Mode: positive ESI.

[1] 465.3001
83.083/47; 93.070/60 C7H9+; 98.984/122 H4O4P+; 109.102/144; 117.090/65 C6H13O2+; 135.119/60; 136.115/45; 136.930/47; 183.038/70; 201.048/85
205.005/57; 253.133/47; 265.247/85; 268.172/52; 334.208/42; 337.263/45; 339.288/1000 C21H39O3+; 340.296/535; 355.996/45; 365.855/45
381.035/67; 389.199/45; 407.173/57; 424.191/60; 427.059/42; 428.109/55; 433.401/62; 463.294/47
Call: Ion formula probably C23H46O7P+. This scan alone may not settle the call. It comes off at 8.7 min.
Chance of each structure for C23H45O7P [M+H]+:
  CCCCCCCCC=CCCCCCCCC(=O)OCC(O)COP(=O)(O)OCC, p=0.25
  CCCCCCCCC=CCCCCCCCC(=O)OCC(O)COP(=O)(OC)OC, p=0.06
  not listed, p=0.69

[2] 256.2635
88.074/175 C4H10NO+; 125.097/71 C8H13O+; 181.096/89; 189.993/34; 192.868/49; 256.265/1000 C16H34NO+ (precursor)
Call: C16H34NO+; most likely C16H33NO as [M+H]+. No structure assigned. It comes off at 9.1 min.
Chance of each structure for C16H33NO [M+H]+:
  Palmitamide, CCCCCCCCCCCCCCCC(N)=O, p=0.11
  not listed, p=0.89

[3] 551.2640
238.148/30; 275.159/31; 377.187/29; 378.188/44; 379.203/29; 392.192/27; 405.211/45; 406.176/33; 407.228/34; 421.209/39 C25H29N2O4+
422.218/29; 435.213/116; 436.213/54; 449.194/40 C28H25N4O2+; 450.241/71 C31H32NO2+; 460.215/58; 461.230/61; 462.234/46 C27H32N3O4+; 463.218/73; 464.216/46
480.259/29 C31H34N3O2+; 496.254/31 C31H34N3O3+; 523.236/31 C31H31N4O4+; 523.273/77 C32H35N4O3+; 533.254/300 C33H33N4O3+; 534.248/117; 535.241/39; 551.267/1000 C33H35N4O4+ (precursor)
Call: Ion formula probably C33H35N4O4+. It comes off at 9.5 min.

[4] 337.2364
95.084/42 C7H11+; 97.102/36; 98.110/46; 113.083/37; 125.134/48; 127.077/58; 133.080/43; 136.075/45; 137.093/37; 147.077/36
163.112/45 C11H15O+; 175.113/45 C12H15O+; 192.186/43; 217.143/52 C11H21O4+; 221.118/49 C13H17O3+; 223.135/49; 247.933/39; 259.012/34; 263.202/58 C17H27O2+; 273.183/52 C18H25O2+
291.196/1000 C18H27O3+; 292.195/216; 298.238/42; 299.012/51; 301.063/37; 317.027/60; 319.225/241 C20H31O3+; 320.237/51
Call: C20H33O4+; most likely C20H32O4 as [M+H]+. No structure assigned. It comes off at 8.3 min.

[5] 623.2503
349.169/50; 377.157/62; 401.143/50 C19H21N4O6+; 407.227/50; 419.149/56; 433.208/64; 435.214/62; 446.215/60; 447.186/83; 456.156/54
475.175/52; 476.189/52; 477.996/56; 490.237/68 C33H32NO3+; 491.214/79 C28H31N2O6+; 517.227/68; 519.221/52 C28H31N4O6+; 536.220/77; 545.217/367 C33H29N4O4+; 546.232/79
548.443/54; 563.238/58; 573.196/56; 574.212/100; 605.240/100 C35H33N4O6+; 606.259/89; 621.229/81; 623.247/1000 C35H35N4O7+ (precursor)
Call: C35H35N4O7+; most likely C35H34N4O7 as [M+H]+. No structure assigned. Likely class: Tetrapyrroles and derivatives. This scan alone may not settle the call. It comes off at 8.6 min.
Chance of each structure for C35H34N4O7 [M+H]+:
  CCC1=C(C)c2cc3nc(cc4[nH]c(c5c6[nH]c(cc1n2)c(C)c6C(=O)OC5=O)C(CCC(=O)OC)C4C)C(C)=C3C=CC(=O)O, p=0.05
  C=CC1=C(C)C2=NC1=CC1=NC(=CC3=NC4=C(C5=NC(=C2)C(C)C5CCC(=O)O)C(O)(C(=O)OC)OC(=O)C4=C3C)C(CC)=C1C (in silico), p=0.04
  CCC1=C(C)c2cc3[nH]c(cc4nc(c5c6[nH]c(cc1n2)c(C)c6C(=O)C5(O)C(=O)OC)C(C=CC(=O)O)=C4C)c(C)c3C(C)O (in silico), p=0.03
  not listed, p=0.88

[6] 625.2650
157.091/92; 176.021/106; 183.112/68 C9H15N2O2+; 309.231/75 C21H29N2+; 406.221/68; 420.229/111; 421.233/141; 436.261/66; 449.175/87 C30H25O4+; 451.210/153
465.226/183; 465.984/85; 480.215/71; 492.213/82; 493.264/118; 497.303/66; 503.254/106; 537.249/89 C32H33N4O4+; 538.255/202; 548.241/85
550.236/73 C33H32N3O5+; 565.238/136 C33H33N4O5+; 565.279/89; 566.271/71; 567.244/82 C34H35N2O6+; 581.279/155 C34H37N4O5+; 608.264/68; 625.270/1000 C35H37N4O7+ (precursor)
Call: Ion formula probably C35H37N4O7+. It comes off at 9.5 min.

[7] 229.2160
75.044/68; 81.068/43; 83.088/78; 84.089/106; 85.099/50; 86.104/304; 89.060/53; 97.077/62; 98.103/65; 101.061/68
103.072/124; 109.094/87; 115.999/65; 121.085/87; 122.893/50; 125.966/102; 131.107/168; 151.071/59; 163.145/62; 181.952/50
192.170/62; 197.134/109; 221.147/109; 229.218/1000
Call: No confident formula. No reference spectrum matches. It comes off at 9.0 min.

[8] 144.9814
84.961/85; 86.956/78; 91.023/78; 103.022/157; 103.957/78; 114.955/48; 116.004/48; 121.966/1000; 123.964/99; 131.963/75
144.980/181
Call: Likely inorganic or metal-containing ion. It comes off at 8.9 min.

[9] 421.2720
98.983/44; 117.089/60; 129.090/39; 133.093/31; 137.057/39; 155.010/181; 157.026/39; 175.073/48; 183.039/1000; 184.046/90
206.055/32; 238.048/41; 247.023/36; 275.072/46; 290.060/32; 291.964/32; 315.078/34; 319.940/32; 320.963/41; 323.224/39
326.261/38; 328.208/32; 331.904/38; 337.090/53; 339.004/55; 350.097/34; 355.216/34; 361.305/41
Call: Ion formula probably C21H42O6P+. Another ion of the same compound would help confirm this. Much of the strong signal is not assigned to this ion. It comes off at 8.5 min.

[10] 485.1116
151.036/8; 162.058/8 C6H12NO2S+; 170.978/8; 178.962/11; 191.003/12; 223.052/10; 225.057/55 C11H13O3S+; 227.040/40; 229.021/13; 230.043/8
243.091/9; 250.988/8; 251.038/13; 252.043/9; 261.029/13; 263.049/20; 286.030/8; 299.058/13; 301.061/29; 342.267/8
353.148/10; 373.119/9; 375.170/12; 396.241/9; 431.237/10; 447.093/8; 482.195/12; 485.112/1000 C23H21F3N2NaO3S+ (precursor)
Call: Ion formula probably C23H21F3N2NaO3S+. Another ion of the same compound would help confirm this. It comes off at 9.2 min.

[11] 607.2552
390.177/15; 405.208/14; 418.160/11; 419.186/17; 419.226/17; 431.191/30 C21H27N4O6+; 432.194/38; 433.198/20; 445.212/24; 446.212/31 C31H28NO2+
447.215/39; 459.180/10; 473.193/19; 474.205/16; 475.211/23 C30H27N4O2+; 476.221/18 C32H30NO3+; 477.243/15 C33H33O3+; 487.210/16; 491.209/29 C30H27N4O3+; 505.227/14
519.233/53; 520.242/23; 529.231/10 C31H33N2O6+; 547.236/98 C33H31N4O4+; 548.239/25; 579.262/55 C34H35N4O5+; 580.263/25; 607.255/1000 C35H35N4O6+ (precursor)
Call: Ion formula probably C35H35N4O6+. It comes off at 8.9 min.

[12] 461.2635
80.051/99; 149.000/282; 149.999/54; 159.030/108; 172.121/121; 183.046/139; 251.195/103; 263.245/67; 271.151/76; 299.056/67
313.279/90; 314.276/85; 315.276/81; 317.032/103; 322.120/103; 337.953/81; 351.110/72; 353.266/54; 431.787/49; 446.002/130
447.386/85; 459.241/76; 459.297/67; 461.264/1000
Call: Ion formula C21H43NaO7P+; adduct and structure open. Another ion of the same compound would help confirm this. It comes off at 8.5 min.

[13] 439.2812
83.086/159 C6H11+; 98.970/72; 123.112/67; 128.949/116; 143.093/104; 183.042/446; 189.970/64; 201.053/58; 202.052/67; 209.031/55
235.102/81; 238.149/67; 251.191/64; 281.100/84; 311.259/55 C19H35O3+; 313.271/1000 C19H37O3+; 314.274/304; 340.306/93; 352.122/81; 361.832/55
370.376/101; 373.219/64; 373.314/64; 397.088/58; 397.212/55; 415.235/58; 421.253/67; 421.284/81
Call: C21H44O7P+; most likely C21H43O7P as [M+H]+. No structure assigned. It comes off at 8.5 min.
Chance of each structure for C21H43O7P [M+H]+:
  CCCCCCCCCCCCCCCC(=O)OCC(O)COP(=O)(O)OCC, p=0.38
  CCCCCCCCCCCCCCCC(=O)OCC(O)COP(=O)(OC)OC, p=0.20
  not listed, p=0.42

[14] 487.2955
148.999/33; 165.052/30; 172.879/21; 175.070/33; 177.045/20; 263.043/164; 319.107/245 C17H20O4P+; 319.193/26; 320.115/57; 342.168/27
375.171/785 C21H28O4P+; 376.174/200; 377.174/36; 383.113/29; 426.038/22; 431.234/1000 C25H36O4P+; 431.297/23; 432.242/142; 433.246/32; 448.766/29
458.300/23; 461.186/20; 463.330/22; 466.288/23; 467.675/24; 485.346/27; 487.296/961 C29H44O4P+ (precursor)
Call: [M+H]+ of C29H43O4P; best candidate, uncertain: CC(C)(C)c1cc2c(c(C(C)(C)C)c1)OP(=O)(O)Oc1c(cc(C(C)(C)C)cc1C(C)(C)C)C2. Likely class: Organic phosphoric acids and derivatives. It comes off at 9.0 min.
Chance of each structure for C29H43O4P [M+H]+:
  CC(C)(C)c1cc2c(c(C(C)(C)C)c1)OP(=O)(O)Oc1c(cc(C(C)(C)C)cc1C(C)(C)C)C2, p=0.55
  COP1(=O)Oc2c(cc(C(C)(C)C)cc2C(C)(C)C)-c2cc(C(C)(C)C)cc(C(C)(C)C)c2O1, p=0.03
  CC(C)(C)c1cc(C(C)(C)C)c2cc1Cc1cc(c(C(C)(C)C)cc1C(C)(C)C)OP(=O)(O)O2, p=0.03
  not listed, p=0.39

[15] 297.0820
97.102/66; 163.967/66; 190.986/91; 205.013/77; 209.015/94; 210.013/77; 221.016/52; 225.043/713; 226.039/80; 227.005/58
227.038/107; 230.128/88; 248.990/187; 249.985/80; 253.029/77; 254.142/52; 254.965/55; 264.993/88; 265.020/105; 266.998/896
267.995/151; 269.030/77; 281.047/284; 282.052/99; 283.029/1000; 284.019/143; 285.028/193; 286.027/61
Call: Likely siloxane background ion. This scan alone may not settle the call. It comes off at 9.2 min.

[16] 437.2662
87.081/165 C5H11O+; 97.060/70; 97.098/60; 98.981/98; 125.131/112 C9H17+; 157.004/88 C6H6O3P+; 175.009/67; 183.041/77 C5H12O5P+; 201.051/337 C5H14O6P+; 202.012/74
203.050/98; 260.061/119; 267.053/60; 268.172/123; 274.980/102; 297.093/67; 311.259/1000 C19H35O3+; 312.261/126; 313.267/70; 343.162/39
349.168/77; 375.206/56; 389.194/95; 391.202/84; 399.807/102; 419.264/56; 434.800/98
Call: C21H42O7P+; most likely C21H41O7P as [M+H]+. No structure assigned. Likely class: Glycerophospholipids. This scan alone may not settle the call. It comes off at 8.1 min.
Chance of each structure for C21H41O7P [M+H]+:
  CCCCCCC=CCCCCCCCC(=O)OCC(O)COP(=O)(O)OCC (in silico), p=0.17
  not listed, p=0.83

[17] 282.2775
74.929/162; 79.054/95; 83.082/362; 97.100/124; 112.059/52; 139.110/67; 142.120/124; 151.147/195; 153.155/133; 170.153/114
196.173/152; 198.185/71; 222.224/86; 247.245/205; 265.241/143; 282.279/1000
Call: Ion formula C18H36NO+; adduct and structure open. This scan alone may not settle the call. It comes off at 9.4 min.

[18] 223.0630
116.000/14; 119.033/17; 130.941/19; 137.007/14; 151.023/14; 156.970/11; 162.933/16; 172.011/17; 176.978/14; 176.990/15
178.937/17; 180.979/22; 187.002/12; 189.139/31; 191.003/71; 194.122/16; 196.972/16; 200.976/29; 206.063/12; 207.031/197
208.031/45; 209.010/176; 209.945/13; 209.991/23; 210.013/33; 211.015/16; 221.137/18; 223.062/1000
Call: Likely siloxane background ion. This scan alone may not settle the call. It comes off at 9.2 min.

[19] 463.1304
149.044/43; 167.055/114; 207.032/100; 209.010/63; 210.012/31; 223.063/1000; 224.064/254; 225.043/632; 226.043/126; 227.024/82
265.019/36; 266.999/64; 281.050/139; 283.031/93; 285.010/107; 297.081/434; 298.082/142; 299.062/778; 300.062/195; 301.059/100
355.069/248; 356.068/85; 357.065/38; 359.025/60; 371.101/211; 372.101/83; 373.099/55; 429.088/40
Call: No confident formula. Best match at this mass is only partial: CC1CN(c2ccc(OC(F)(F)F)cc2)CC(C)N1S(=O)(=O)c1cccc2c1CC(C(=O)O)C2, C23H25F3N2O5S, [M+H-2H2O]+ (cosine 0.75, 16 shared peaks). It comes off at 9.2 min.

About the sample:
Source: Citrus sinensis
Mass spectrometer: maXis 4G
Study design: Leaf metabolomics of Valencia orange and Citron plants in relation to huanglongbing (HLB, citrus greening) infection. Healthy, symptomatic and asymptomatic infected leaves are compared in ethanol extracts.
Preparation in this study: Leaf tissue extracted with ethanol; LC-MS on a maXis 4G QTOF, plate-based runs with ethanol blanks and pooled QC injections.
Material: leaf
Extract: ethanol
Strain: Valencia orange
Title: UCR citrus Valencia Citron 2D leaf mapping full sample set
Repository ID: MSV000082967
